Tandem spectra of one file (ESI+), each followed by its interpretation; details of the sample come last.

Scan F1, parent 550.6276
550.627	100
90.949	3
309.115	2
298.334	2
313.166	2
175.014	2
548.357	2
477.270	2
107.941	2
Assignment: Reads as inorganic or metal-containing ion. A better scan would help confirm this. Eluted at 7.3 min.

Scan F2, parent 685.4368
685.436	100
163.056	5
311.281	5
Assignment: Tentative composition C42H63NaO4P+. A better scan would help confirm this. Eluted at 6.5 min.

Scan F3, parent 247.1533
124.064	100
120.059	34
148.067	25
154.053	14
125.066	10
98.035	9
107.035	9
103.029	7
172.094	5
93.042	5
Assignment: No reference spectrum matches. Formula: undetermined. Eluted at 5.9 min.

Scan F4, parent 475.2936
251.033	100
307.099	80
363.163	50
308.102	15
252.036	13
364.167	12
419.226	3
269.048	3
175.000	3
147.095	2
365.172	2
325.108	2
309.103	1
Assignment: Tentative composition C26H35N8O+. This ion alone may not settle the call. Much of the strong signal is not assigned to this ion. Eluted at 5.7 min.

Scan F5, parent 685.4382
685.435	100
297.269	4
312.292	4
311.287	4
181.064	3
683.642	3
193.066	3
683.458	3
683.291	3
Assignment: Tentative composition C42H63NaO4P+. A better scan would help confirm this. Eluted at 6.6 min.

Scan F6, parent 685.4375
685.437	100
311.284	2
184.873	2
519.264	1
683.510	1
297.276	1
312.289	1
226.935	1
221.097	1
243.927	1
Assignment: Tentative composition C37H67O7P2+. A better scan would help confirm this. Eluted at 7.2 min.

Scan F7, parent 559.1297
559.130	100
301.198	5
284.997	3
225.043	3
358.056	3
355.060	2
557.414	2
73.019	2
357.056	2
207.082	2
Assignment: Tentative composition C26H25ClN6NaO3S+. A better scan would help confirm this. Eluted at 6.2 min.
Ranked candidates for C26H25ClN6O3S [M+Na]+: N#CCCN(C1CCCC1)S(=O)(=O)c1ccc(Nc2ncc3c(n2)-c2ccc(Cl)cc2NC(=O)C3)cc1, p=0.08; [C-]#[N+]CCN(C1CCCC1)S(=O)(=O)c1ccc(Nc2ncc3c(n2)-c2ccc(Cl)cc2NC(=O)C3)cc1, p=0.03; something else, p=0.89
Peaks: 207.082 C10H16NaOS+; 559.130 C26H25ClN6NaO3S+ precursor

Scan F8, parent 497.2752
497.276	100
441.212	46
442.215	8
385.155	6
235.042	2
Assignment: Tentative composition C26H34N8NaO+. A better scan would help confirm this. Eluted at 5.7 min.
Peaks: 441.212 C22H26N8NaO+; 497.276 C26H34N8NaO+ precursor

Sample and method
Organism listed for the study: Skin microbe isolates
MS platform: impact HD
Run details: material: culture extract of skin isolate; extract: SPE HLB, 100% MeOH elution; setting: human skin isolate; medium: TSB
Dataset: Human Skin Microbiome Isolates
Keywords: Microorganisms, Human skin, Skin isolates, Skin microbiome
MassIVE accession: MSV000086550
